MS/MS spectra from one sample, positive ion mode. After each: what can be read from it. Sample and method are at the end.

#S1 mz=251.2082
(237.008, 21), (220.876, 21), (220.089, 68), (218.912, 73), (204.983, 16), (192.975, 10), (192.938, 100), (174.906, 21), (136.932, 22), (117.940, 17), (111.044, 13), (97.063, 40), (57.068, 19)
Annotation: The ion is C13H28N2NaO+. This ion alone may not settle the call. Much of the strong signal is not assigned to this ion. Observed at 16.5 min.

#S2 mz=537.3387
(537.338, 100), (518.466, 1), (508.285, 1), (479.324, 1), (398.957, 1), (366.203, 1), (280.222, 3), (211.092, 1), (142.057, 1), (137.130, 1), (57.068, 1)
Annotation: The ion is C28H50NaO8+. This ion alone may not settle the call. Observed at 16.5 min.

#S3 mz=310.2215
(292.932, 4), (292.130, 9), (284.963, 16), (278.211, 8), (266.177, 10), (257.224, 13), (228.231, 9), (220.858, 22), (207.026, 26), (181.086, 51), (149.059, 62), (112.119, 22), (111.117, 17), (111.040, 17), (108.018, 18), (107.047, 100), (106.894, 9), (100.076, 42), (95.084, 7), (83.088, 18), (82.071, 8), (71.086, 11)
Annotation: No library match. No confident formula. Observed at 16.3 min.

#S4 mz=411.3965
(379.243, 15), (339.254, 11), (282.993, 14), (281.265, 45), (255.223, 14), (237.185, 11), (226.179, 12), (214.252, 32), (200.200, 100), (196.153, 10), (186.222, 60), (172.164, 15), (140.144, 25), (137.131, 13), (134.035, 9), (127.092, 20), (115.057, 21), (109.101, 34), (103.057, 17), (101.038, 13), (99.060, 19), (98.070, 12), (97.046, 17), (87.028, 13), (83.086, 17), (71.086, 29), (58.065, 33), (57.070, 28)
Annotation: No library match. No confident formula. Observed at 16.3 min.

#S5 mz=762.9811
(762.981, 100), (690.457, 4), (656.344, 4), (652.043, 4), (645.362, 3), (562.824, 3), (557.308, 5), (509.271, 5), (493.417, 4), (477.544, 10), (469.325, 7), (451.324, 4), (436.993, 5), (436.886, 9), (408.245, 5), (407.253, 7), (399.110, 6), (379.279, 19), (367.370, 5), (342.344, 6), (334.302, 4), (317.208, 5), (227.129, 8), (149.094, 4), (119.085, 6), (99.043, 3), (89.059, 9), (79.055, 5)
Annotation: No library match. No confident formula. Observed at 16.4 min.

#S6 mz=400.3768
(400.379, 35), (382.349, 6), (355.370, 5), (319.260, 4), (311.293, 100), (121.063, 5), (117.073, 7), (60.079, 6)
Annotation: Best ion formula, uncertain: C24H50NO3+. Estimated probability 0.81. Observed at 16.7 min.

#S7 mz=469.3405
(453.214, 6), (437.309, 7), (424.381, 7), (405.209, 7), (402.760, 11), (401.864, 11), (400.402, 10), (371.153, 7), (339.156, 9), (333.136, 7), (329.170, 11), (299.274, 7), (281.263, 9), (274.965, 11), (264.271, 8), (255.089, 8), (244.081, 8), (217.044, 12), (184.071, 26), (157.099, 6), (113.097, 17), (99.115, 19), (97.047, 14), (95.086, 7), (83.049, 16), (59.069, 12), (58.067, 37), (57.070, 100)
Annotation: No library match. No confident formula. Observed at 16.5 min.

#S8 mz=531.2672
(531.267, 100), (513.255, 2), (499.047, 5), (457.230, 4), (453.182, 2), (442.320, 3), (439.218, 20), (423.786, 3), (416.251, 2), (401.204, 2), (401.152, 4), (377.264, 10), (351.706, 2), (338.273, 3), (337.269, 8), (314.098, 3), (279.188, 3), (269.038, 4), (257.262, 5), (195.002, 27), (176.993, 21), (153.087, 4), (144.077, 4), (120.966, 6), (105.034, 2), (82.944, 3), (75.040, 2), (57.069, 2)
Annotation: Best ion formula, uncertain: C24H45NaO9P+. Likely class: Glycerophospholipids. Estimated probability 0.61. Observed at 16.4 min.

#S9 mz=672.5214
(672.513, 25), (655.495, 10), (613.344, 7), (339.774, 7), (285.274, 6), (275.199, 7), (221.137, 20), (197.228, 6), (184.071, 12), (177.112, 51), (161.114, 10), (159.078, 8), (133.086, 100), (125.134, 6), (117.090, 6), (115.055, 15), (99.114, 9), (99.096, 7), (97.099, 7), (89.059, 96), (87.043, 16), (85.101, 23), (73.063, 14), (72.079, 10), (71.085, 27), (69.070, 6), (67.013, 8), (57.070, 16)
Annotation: Likely formula C34H70O11 ([M+NH4]+, ion C34H74NO11+). Likely class: Organooxygen compounds. Estimated probability 0.75. Observed at 16.7 min.
Structure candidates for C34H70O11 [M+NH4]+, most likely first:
- CCCCCCCCCCCCCCOCCOCCOCCOCCOCCOCCOCCOCCOCCOCCO (0.38)
- CCCCCCCOCCOCCOCCOCCOCCOCCOCCOCCOCCOCCOCCCCCCC (0.14)
- CCCCCCCCOCCOCCOCCOCCOCCOCCOCCOCCOCCOCCOCCCCCC (0.05)
- CCCCCCCCCCOCCOCCOCCOCCOCCOCCOCCOCCOCCOCCOCCCC (0.04)
- none of these (0.39)

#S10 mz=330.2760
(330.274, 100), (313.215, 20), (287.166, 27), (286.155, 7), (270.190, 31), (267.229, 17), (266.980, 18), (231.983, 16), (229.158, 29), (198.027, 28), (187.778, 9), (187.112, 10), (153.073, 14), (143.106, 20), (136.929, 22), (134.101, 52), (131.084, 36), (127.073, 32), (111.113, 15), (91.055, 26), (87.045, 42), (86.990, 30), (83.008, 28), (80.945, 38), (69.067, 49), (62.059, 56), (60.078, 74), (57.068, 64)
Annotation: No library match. No confident formula. Observed at 16.7 min.

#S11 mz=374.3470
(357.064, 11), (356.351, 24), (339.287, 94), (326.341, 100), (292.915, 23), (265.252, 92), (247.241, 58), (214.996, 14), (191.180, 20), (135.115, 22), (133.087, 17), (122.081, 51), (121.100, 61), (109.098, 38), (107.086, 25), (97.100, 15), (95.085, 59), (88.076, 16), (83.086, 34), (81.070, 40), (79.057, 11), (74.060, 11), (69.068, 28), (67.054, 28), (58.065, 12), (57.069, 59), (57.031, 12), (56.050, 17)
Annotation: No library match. No confident formula. Observed at 16.5 min.

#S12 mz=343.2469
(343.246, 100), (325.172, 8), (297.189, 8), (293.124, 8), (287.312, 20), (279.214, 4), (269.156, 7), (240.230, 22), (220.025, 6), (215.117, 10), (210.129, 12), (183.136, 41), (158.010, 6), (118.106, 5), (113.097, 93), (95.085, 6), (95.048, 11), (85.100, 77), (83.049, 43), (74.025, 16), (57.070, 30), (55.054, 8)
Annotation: Best ion formula, uncertain: C19H35O5+. Observed at 16.6 min.

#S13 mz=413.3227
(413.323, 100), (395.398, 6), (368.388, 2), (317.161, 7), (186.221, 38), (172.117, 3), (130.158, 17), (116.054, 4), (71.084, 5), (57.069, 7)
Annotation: The ion is C22H46NaO5+. This ion alone may not settle the call. Observed at 16.6 min.

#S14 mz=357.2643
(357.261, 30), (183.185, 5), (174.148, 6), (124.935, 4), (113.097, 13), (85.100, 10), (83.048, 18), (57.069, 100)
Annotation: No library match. Tentative formulas, best first: C20H37O5+ 0.19; C21H33N4O+ 0.10. Observed at 16.6 min.

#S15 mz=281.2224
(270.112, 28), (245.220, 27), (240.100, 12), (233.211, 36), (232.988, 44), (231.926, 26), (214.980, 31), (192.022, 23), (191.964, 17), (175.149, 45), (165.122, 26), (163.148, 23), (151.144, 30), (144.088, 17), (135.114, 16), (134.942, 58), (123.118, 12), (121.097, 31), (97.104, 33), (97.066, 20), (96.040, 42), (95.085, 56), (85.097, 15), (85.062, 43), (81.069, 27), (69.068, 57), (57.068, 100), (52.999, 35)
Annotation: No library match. No confident formula. Observed at 16.7 min.

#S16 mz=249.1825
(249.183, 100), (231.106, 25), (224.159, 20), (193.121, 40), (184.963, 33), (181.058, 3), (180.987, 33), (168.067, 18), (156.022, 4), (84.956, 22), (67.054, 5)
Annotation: Best ion formula, uncertain: C16H25O2+. The call may need more than this one scan. Much of the strong signal is not assigned to this ion. Observed at 16.7 min.

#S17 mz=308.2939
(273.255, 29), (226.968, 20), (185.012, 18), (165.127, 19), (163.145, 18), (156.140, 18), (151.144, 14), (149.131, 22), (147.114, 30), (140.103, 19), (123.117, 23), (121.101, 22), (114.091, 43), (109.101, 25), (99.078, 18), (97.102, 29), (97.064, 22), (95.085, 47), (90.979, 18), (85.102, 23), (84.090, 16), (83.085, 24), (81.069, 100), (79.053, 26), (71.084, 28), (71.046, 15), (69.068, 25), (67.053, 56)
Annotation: Fragment formulas: 114.091 C6H12NO+, 95.085 C7H11+, 81.069 C6H9+. The ion is C20H38NO+. Observed at 16.7 min.

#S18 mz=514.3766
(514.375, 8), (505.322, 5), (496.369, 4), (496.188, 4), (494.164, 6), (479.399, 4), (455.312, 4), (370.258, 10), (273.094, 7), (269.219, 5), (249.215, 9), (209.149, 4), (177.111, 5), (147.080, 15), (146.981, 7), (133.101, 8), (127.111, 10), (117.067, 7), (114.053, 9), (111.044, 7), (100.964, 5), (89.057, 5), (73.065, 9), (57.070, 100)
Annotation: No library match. No confident formula. Observed at 16.3 min.

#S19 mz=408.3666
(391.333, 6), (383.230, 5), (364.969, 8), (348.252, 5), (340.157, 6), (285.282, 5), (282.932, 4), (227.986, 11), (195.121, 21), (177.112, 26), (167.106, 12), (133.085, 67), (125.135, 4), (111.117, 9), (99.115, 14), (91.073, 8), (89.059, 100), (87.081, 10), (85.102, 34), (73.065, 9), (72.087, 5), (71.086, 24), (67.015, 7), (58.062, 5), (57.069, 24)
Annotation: Tentatively 2-[2-[2-(2-tetradecoxyethoxy)ethoxy]ethoxy]ethanol, CCCCCCCCCCCCCCOCCOCCOCCOCCO or a related isomer (C22H46O5, [M+NH4]+). Likely class: Organooxygen compounds. Estimated probability 0.65. Observed at 16.6 min.
Structure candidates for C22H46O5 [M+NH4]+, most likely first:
- 2-[2-[2-(2-tetradecoxyethoxy)ethoxy]ethoxy]ethanol, CCCCCCCCCCCCCCOCCOCCOCCOCCO (0.65)
- none of these (0.35)

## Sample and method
Organism: Mus musculus
Acquired on: 6545 Q-TOF LC/MS
Study design: Bronchoalveolar lavage fluid from mice with or without induced acute respiratory distress syndrome (ARDS) was profiled by untargeted LC-MS/MS. ARDS mice received sham, LPS, or engineered extracellular vesicles (IL4 or IL10) treatments, compared with healthy controls.
Extract: chloroform-methanol-water (1:3:1)
Health: ARDS
Material: bronchoalveolar lavage fluid
Treatment: ARDS, engineered EVs (IL10)
Latitude and longitude as deposited: 40.00 N, 83.02 W
Title: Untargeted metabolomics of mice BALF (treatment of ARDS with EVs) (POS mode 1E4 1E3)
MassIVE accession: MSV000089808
